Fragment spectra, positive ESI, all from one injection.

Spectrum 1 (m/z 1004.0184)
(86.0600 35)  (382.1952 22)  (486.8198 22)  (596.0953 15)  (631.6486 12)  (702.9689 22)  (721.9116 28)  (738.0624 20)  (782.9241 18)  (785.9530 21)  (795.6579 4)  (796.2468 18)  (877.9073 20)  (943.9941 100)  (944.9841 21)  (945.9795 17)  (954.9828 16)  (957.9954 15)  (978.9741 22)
Precursor loses C2H4O2 to 943.9941. Elutes at 1.4 min.

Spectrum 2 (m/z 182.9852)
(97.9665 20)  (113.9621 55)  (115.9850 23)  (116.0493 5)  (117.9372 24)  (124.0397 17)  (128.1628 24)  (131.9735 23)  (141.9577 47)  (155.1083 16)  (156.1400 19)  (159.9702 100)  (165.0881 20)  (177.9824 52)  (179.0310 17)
Reads as inorganic or metal-containing ion. Estimated probability 0.80. Elutes at 1.6 min.

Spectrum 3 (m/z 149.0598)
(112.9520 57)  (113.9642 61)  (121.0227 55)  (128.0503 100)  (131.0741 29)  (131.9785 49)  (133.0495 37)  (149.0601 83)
Tentative composition C9H9O2+. Some main peaks are unassigned, so the spectrum may be mixed. Elutes at 1.8 min.

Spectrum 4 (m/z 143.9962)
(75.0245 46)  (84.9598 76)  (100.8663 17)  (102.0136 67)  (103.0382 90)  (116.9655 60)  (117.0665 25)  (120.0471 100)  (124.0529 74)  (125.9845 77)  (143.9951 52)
Precursor loses H2O to 125.9845. Elutes at 1.9 min.

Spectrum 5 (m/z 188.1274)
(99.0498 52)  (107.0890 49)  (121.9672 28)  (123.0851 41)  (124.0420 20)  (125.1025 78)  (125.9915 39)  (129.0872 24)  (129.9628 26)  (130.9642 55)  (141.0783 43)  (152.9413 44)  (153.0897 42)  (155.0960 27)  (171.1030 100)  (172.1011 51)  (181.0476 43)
Composition C9H18NO3+; not identified further. Some main peaks are unassigned, so the spectrum may be mixed. Elutes at 2.4 min.

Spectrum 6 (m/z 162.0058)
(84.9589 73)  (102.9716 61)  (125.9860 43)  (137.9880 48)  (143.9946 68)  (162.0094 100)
Reads as inorganic or metal-containing ion. Estimated probability 0.80. Elutes at 2.5 min.

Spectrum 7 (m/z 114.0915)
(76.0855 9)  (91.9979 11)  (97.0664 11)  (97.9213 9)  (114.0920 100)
Composition C6H12NO+; not identified further. A better scan would help confirm this. Elutes at 2.6 min.

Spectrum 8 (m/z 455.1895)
(140.0695 8)  (143.8616 13)  (148.9319 7)  (165.0192 8)[C8H5O4+]  (202.1086 10)  (207.0132 5)[C6H7O8+]  (210.0504 11)  (236.7386 7)  (238.0718 9)  (238.7893 5)  (238.9552 2)  (239.0413 15)[C7H11O9+]  (239.0885 100)[C10H16NaO5+]  (239.1261 16)  (239.1804 3)  (239.7457 5)  (240.0977 21)  (261.1080 15)[C13H18NaO4+]  (292.9726 9)  (304.2016 11)  (330.0935 8)  (348.9268 14)  (366.0237 10)  (377.0592 9)  (397.7762 3)  (399.1770 6)
Likely Lactone G (AA-DEG), O=C1CCCCC(=O)OCCOCCO1 (C10H16O5, [2M+Na]+). This ion alone may not settle the call. Estimated probability 0.77. Elutes at 2.8 min.

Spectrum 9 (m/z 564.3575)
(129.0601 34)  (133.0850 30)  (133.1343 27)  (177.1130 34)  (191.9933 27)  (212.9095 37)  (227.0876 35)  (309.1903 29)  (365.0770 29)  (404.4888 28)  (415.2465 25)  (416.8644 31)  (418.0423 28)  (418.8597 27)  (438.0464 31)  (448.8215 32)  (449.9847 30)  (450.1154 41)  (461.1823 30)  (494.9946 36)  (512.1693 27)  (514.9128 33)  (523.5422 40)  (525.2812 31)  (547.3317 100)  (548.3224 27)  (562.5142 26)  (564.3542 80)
Tentative composition C24H54NO13+. A better scan would help confirm this. Some main peaks are unassigned, so the spectrum may be mixed. Elutes at 3.0 min.

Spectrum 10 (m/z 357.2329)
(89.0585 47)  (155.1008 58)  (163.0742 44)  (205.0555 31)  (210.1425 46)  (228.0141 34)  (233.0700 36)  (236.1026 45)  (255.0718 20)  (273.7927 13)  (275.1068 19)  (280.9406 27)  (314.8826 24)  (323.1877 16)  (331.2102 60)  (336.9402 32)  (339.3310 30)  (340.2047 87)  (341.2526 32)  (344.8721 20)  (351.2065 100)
Precursor loses NH3 to 340.2047. Elutes at 3.2 min.

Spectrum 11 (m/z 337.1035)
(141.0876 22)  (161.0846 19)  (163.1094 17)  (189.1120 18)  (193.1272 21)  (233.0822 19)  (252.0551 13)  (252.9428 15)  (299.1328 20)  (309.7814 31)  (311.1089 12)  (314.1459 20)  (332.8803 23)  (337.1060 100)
Composition C18H18NaO5+; not identified further. This ion alone may not settle the call. Elutes at 3.4 min.

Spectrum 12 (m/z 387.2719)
(168.0386 9)  (171.1660 10)  (173.1066 7)[C11H13N2+]  (178.1164 11)  (184.0235 10)  (184.1610 8)  (184.1934 12)  (196.1252 4)  (205.1321 100)  (206.1330 17)  (212.0315 10)  (214.9011 6)  (223.1425 8)  (245.9725 6)  (257.2450 10)  (268.9266 8)  (289.1705 3)  (359.2547 6)  (363.2258 7)  (385.2286 5)
Composition C20H36N4NaO2+; not identified further. A better scan would help confirm this. Estimated probability 0.96. Elutes at 3.4 min.

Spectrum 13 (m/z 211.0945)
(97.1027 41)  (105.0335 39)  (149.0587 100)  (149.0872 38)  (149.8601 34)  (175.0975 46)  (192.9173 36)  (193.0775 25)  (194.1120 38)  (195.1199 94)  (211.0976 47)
Tentative composition C11H15O4+. A better scan would help confirm this. Elutes at 3.8 min.

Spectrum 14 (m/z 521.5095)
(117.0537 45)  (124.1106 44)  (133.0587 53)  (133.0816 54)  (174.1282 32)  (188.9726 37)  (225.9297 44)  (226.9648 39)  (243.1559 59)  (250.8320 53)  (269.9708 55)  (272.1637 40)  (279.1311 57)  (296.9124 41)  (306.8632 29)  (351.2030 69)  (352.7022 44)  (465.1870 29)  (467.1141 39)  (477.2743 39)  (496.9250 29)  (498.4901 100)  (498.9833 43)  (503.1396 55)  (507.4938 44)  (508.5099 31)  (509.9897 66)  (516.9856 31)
Not annotated. Elutes at 4.0 min.

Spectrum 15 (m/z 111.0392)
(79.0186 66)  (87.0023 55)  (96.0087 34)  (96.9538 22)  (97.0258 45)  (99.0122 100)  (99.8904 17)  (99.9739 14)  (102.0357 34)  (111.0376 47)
Unassigned. Elutes at 4.1 min.

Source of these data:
Source given for the study: Homo sapiens
Acquired on: maXis
Study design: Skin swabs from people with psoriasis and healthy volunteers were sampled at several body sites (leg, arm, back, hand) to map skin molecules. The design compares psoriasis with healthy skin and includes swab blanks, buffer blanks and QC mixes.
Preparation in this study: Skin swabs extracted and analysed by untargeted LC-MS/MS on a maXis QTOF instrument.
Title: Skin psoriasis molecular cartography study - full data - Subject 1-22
